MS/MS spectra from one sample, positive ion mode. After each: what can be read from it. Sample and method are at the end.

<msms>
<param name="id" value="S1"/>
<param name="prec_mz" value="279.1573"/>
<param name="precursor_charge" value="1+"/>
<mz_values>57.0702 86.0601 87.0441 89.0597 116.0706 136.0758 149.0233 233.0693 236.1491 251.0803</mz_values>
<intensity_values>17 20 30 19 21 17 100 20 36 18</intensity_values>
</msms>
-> Small ions: 116.0706 C5H10NO2+, 89.0597 C4H9O2+, 87.0441 C4H7O2+, 86.0601 C4H8NO+, 57.0702 C4H9+. RT 0.5 min.

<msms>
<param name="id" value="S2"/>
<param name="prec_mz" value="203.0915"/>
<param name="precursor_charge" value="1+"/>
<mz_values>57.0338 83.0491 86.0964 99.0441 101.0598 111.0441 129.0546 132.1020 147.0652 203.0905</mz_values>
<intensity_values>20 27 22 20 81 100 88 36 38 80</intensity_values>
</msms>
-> Losses from the precursor: C6H10O4 to 57.0338. Small ions: 147.0652 C6H11O4+, 129.0546 C6H9O3+, 111.0441 C6H7O2+, 101.0598 C5H9O2+, 99.0441 C5H7O2+, 83.0491 C5H7O+, 57.0338 C3H5O+. RT 0.5 min.

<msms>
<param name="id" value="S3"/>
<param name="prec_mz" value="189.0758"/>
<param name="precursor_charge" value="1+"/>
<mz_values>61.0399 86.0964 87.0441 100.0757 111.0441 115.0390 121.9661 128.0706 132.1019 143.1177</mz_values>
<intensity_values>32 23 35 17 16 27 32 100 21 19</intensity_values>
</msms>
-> Small ions: 128.0706 C6H10NO2+, 115.0390 C5H7O3+, 111.0441 C6H7O2+, 87.0441 C4H7O2+. RT 0.5 min.

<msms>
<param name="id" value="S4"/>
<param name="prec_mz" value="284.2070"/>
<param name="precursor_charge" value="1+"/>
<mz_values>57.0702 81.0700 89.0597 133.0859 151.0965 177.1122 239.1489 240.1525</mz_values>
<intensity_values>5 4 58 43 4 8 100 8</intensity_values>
<label>"C4H9+" "C6H9+" "C4H9O2+ (loss of C8H21NO4)" "C6H13O3+ (loss of C6H17NO3)" "C6H15O4+ (loss of C6H15NO2)" "" "C10H23O6+ (loss of C2H7N)" ""</label>
</msms>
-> Tentatively 3,6,9,12,15-Pentaoxaheptadecan-1-ol, CCOCCOCCOCCOCCOCCO (C12H26O6, [M+NH4]+). Likely class: Organooxygen compounds. Estimated probability 0.53. RT 0.6 min.
Structure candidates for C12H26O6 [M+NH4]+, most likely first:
- 53% 3,6,9,12,15-Pentaoxaheptadecan-1-ol, CCOCCOCCOCCOCCOCCO
- 47% not listed

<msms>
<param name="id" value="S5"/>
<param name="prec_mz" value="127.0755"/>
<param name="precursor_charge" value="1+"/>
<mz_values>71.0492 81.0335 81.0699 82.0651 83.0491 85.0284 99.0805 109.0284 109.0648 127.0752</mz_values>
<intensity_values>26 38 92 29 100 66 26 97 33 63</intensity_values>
<label>"C4H7O+ (loss of C3H4O)" "C5H5O+ (loss of C2H6O)" "C6H9+ (loss of CH2O2)" "" "C5H7O+ (loss of C2H4O)" "C4H5O2+ (loss of C3H6)" "C6H11O+ (loss of CO)" "" "C7H9O+ (loss of H2O)" "C7H11O2+ (precursor)"</label>
</msms>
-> Likely formula C7H10O2 ([M+H]+, ion C7H11O2+). Estimated probability 0.80. RT 0.6 min.

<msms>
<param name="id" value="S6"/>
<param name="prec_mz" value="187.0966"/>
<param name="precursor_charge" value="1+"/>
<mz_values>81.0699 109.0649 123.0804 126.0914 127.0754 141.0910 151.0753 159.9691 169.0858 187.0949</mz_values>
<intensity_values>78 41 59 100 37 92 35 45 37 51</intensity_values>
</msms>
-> Losses from the precursor: H2O to 169.0858, CH2O2 to 141.0910, C2H4O2 to 127.0754, CH2O2 + H2O to 123.0804. Small ions: 141.0910 C8H13O2+, 127.0754 C7H11O2+, 126.0914 C7H12NO+, 123.0804 C8H11O+, 109.0649 C7H9O+, 81.0699 C6H9+. RT 0.6 min.

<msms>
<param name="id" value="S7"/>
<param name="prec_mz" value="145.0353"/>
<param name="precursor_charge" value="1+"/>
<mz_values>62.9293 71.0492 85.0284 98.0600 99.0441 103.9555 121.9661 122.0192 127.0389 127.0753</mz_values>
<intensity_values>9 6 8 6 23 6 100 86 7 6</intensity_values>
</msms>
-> Small ions: 99.0441 C5H7O2+, 85.0284 C4H5O2+, 71.0492 C4H7O+. RT 0.6 min.

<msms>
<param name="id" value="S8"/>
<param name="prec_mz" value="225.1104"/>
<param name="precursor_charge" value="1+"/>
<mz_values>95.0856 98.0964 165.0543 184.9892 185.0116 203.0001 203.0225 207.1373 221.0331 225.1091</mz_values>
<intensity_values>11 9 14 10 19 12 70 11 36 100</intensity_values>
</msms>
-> Ion formula probably C10H18NaO4+. This scan alone may not settle the call. RT 0.6 min.

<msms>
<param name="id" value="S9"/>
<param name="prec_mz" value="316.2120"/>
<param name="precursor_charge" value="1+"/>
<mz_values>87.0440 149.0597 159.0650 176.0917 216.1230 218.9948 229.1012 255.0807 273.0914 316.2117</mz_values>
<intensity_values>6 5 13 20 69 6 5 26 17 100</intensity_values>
<label>"C4H7O2+" "C9H9O2+ (loss of C7H21NO3)" "C7H11O4+ (loss of C9H19NO)" "C7H14NO4+ (loss of C9H16O)" "C10H18NO4+ (loss of C6H12O)" "" "" "" "" "C16H30NO5+ (precursor)"</label>
</msms>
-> Likely formula C16H29NO5 ([M+H]+, ion C16H30NO5+). Estimated probability 0.82. RT 0.6 min.
Structure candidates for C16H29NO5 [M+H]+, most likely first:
- 43% COC(=O)CCC(=O)OCCN1C(C)(C)CC(O)CC1(C)C
- 13% C=C(CC(=O)OC)OOCCN1C(C)(C)CC(O)CC1(C)C
- 3% COC(=O)CCC(=O)OCCN1C(C)(C)CCC(O)C1(C)C
- 41% not listed

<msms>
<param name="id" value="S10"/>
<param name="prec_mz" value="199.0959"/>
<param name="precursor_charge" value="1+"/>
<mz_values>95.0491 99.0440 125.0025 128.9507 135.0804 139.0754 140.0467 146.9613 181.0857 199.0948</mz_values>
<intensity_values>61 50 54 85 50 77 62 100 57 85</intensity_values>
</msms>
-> Losses from the precursor: H2O to 181.0857, C2H4O2 to 139.0754, CH2O2 + H2O to 135.0804. Small ions: 139.0754 C8H11O2+, 135.0804 C9H11O+, 99.0440 C5H7O2+, 95.0491 C6H7O+. RT 0.6 min.

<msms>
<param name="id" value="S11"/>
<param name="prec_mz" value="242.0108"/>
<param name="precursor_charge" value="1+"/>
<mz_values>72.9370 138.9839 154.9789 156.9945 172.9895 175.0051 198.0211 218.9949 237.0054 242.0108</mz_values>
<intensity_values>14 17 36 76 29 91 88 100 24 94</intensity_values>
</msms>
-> Probably not a sample metabolite as such: iron adduct ion, FeC8H12NO4+. Estimated probability 0.91. RT 0.6 min.

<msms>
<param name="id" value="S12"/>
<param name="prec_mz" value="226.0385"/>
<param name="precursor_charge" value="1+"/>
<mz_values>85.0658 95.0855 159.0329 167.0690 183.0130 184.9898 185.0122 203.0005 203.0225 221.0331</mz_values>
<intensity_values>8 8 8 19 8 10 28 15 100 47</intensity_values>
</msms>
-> Not annotated. RT 0.6 min.

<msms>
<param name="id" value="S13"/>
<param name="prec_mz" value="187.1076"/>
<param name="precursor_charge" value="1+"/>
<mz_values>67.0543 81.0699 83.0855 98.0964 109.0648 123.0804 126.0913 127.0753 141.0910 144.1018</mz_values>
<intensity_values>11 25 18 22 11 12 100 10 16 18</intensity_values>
<label>"C5H7+ (loss of C3H8N2O3)" "C6H9+ (loss of C2H6N2O3)" "C6H11+ (loss of C2H4N2O3)" "C6H12N+ (loss of C2H3NO3)" "C7H9O+ (loss of CH6N2O2)" "" "C7H12NO+ (loss of CH3NO2)" "C7H11O2+ (loss of CH4N2O)" "" "C7H14NO2+ (loss of HNCO)"</label>
</msms>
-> Likely formula C8H14N2O3 ([M+H]+, ion C8H15N2O3+). Estimated probability 0.79. RT 0.6 min.

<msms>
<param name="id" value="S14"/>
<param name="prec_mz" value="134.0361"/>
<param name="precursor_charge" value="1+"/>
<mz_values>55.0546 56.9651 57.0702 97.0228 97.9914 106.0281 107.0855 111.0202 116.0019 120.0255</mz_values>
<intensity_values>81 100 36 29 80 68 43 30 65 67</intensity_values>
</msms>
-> Small ions: 57.0702 C4H9+, 55.0546 C4H7+. RT 0.6 min.

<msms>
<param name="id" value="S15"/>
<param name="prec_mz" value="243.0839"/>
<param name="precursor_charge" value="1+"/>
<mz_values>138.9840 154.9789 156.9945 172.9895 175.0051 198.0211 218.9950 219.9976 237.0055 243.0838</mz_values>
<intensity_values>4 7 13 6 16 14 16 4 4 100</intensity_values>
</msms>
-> Composition C9H16NaO6+; not identified further. This ion alone may not settle the call. RT 0.7 min.

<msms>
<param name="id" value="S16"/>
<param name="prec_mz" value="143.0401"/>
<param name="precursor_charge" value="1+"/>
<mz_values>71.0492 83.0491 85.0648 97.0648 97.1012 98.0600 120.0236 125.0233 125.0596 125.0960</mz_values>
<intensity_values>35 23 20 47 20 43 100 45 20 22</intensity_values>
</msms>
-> Small ions: 98.0600 C5H8NO+, 97.0648 C6H9O+, 83.0491 C5H7O+, 71.0492 C4H7O+. RT 0.7 min.

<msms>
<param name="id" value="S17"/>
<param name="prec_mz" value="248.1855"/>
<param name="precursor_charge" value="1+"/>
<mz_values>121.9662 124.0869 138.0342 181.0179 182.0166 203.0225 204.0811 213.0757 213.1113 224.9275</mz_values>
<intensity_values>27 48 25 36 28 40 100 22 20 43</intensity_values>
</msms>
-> Ion formula probably C12H26NO4+. Much of the strong signal is not assigned to this ion. RT 0.7 min.

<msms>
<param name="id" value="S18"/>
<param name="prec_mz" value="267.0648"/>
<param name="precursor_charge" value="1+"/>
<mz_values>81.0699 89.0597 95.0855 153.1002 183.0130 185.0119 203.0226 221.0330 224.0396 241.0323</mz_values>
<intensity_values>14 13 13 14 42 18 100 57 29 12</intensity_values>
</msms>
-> Small ions: 95.0855 C7H11+, 89.0597 C4H9O2+, 81.0699 C6H9+. RT 0.7 min.

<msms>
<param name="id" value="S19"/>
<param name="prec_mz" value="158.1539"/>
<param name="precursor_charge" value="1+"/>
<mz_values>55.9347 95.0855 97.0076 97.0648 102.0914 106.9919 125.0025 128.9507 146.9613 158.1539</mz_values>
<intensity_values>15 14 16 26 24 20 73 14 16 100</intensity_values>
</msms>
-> Ion formula probably C9H20NO+. Much of the strong signal is not assigned to this ion. RT 0.7 min.

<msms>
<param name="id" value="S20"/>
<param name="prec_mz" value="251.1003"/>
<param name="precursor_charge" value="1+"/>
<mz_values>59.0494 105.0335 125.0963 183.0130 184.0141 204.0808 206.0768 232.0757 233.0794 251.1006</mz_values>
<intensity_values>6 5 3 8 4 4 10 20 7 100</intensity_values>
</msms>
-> Composition C10H16N2NaO4+; not identified further. This ion alone may not settle the call. RT 0.7 min.

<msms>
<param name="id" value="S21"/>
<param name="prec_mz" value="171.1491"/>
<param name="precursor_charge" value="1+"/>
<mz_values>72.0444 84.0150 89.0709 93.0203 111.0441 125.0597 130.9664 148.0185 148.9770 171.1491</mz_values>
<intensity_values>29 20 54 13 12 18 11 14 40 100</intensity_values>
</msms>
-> Tentatively 3-Cyclohexyl-1,1-dimethylurea, CN(C)C(=O)NC1CCCCC1 or a related isomer (C9H18N2O, [M+H]+). RT 0.7 min.

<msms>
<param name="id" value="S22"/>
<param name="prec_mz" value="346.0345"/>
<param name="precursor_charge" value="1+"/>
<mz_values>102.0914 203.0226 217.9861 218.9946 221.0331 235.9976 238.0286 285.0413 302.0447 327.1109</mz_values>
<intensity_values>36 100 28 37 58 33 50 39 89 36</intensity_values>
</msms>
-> Probably not a sample metabolite as such: iron adduct ion, FeC12H18O8+. Estimated probability 0.85. RT 0.7 min.

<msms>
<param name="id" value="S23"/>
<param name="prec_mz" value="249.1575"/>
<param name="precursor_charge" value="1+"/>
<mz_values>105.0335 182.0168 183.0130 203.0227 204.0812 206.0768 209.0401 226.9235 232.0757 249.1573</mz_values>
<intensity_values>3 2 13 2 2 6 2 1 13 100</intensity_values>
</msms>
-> Ion formula probably C12H22N2NaO2+. This ion alone may not settle the call. RT 0.7 min.

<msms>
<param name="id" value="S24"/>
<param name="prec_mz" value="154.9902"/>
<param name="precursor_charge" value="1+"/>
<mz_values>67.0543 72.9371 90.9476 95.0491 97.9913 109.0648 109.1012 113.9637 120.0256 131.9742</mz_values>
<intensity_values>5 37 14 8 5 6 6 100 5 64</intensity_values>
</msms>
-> Likely inorganic or metal-containing ion. Estimated probability 0.80. RT 0.7 min.

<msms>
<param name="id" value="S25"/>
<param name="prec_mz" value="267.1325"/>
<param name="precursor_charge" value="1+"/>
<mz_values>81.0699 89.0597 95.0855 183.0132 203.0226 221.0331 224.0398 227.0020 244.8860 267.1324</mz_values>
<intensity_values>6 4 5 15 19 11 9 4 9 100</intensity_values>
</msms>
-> Small ions: 95.0855 C7H11+, 89.0597 C4H9O2+, 81.0699 C6H9+. RT 0.7 min.

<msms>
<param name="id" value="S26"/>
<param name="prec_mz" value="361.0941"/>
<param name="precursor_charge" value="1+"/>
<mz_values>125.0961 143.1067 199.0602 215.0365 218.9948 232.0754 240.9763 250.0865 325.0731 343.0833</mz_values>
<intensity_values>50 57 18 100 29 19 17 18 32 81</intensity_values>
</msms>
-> Losses from the precursor: H2O to 343.0833, 2 H2O to 325.0731, C6H10O4 to 215.0365. Small ions: 143.1067 C8H15O2+, 125.0961 C8H13O+. Tentative formulas, best first: C14H18N4NaO4S+ (92% of fragment height). RT 0.8 min.

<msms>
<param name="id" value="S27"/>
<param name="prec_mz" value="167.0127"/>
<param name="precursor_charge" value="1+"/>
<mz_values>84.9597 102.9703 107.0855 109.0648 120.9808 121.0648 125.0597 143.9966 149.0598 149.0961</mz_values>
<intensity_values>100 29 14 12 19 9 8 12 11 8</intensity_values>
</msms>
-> Likely inorganic or metal-containing ion. This scan alone may not settle the call. Estimated probability 0.78. RT 0.8 min.

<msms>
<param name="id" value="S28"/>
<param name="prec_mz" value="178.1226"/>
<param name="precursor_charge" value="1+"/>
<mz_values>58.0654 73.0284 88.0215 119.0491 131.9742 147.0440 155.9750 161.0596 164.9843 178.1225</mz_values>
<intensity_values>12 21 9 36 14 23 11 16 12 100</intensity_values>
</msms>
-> Composition C11H16NO+; not identified further. RT 0.8 min.

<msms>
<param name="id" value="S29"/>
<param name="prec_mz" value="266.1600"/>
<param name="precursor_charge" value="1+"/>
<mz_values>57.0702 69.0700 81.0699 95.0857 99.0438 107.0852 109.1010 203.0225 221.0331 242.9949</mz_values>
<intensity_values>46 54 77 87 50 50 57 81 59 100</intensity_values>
<label>"C4H9+" "C5H9+ (loss of C6H15NO6)" "C6H9+ (loss of C5H15NO6)" "C7H11+ (loss of C4H13NO6)" "C5H7O2+ (loss of C6H17NO4)" "C8H11+ (loss of C3H13NO6)" "C8H13+ (loss of C3H11NO6)" "" "" ""</label>
</msms>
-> Ion formula probably C11H24NO6+. This scan alone may not settle the call. Estimated probability 0.78. RT 0.8 min.

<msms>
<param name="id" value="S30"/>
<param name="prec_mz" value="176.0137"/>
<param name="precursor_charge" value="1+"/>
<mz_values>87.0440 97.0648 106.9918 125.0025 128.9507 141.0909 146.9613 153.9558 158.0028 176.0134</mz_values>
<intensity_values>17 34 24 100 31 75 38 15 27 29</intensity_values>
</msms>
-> Losses from the precursor: H2O to 158.0028. RT 0.8 min.

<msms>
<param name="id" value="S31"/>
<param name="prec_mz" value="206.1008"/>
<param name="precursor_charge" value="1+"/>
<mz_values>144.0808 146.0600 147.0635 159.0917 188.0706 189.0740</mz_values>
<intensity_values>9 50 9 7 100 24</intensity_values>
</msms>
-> Tentatively Tryptophan, NC(Cc1c[nH]c2ccccc12)C(=O)O (C11H12N2O2, [M+H]+). What was isolated is the M+1 isotope of that ion. Estimated probability 0.53. RT 0.8 min.

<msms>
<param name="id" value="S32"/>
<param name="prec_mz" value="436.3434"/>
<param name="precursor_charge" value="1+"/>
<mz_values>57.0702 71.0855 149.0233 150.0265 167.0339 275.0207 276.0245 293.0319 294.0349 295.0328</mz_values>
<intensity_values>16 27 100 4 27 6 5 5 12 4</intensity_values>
<label>"C4H9+" "C5H11+" "C8H5O3+" "" "C8H7O4+" "" "" "" "" ""</label>
</msms>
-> Likely formula C26H42O4 ([M+NH4]+, ion C26H46NO4+). Likely class: Benzene and substituted derivatives. Estimated probability 0.89. RT 0.8 min.
Structure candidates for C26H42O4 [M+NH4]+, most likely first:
- 11% Dinonyl phthalate, CCCCCCCCCOC(=O)c1ccccc1C(=O)OCCCCCCCCC
- 5% Octyl decyl phthalate, CCCCCCCCCCOC(=O)c1ccccc1C(=O)OCCCCCCCC
- 4% 1-O-heptyl 2-O-undecyl benzene-1,2-dicarboxylate, CCCCCCCCCCCOC(=O)c1ccccc1C(=O)OCCCCCCC
- 3% bis(2-ethylheptyl) benzene-1,2-dicarboxylate, CCCCCC(CC)COC(=O)c1ccccc1C(=O)OCC(CC)CCCCC
- 77% not listed

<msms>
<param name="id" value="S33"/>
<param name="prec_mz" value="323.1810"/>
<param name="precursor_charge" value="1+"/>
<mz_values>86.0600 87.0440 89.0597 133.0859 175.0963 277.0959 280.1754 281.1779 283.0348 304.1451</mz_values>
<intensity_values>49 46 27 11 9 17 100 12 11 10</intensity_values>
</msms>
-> Losses from the precursor: HNCO to 280.1754. Small ions: 133.0859 C6H13O3+, 89.0597 C4H9O2+, 87.0440 C4H7O2+, 86.0600 C4H8NO+. Tentative formulas, best first: C13H27N2O7+ (74% of fragment height). RT 0.8 min.

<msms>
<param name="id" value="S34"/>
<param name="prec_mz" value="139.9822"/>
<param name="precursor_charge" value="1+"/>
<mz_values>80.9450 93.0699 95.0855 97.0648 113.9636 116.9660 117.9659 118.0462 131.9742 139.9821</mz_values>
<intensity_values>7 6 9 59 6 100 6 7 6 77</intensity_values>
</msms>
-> No confident match or formula. RT 0.9 min.

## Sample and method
Mass spectrometer: Q Exactive
Method: C18 positive ESI Q Exactive Plus
Run type: pooled QC
Title: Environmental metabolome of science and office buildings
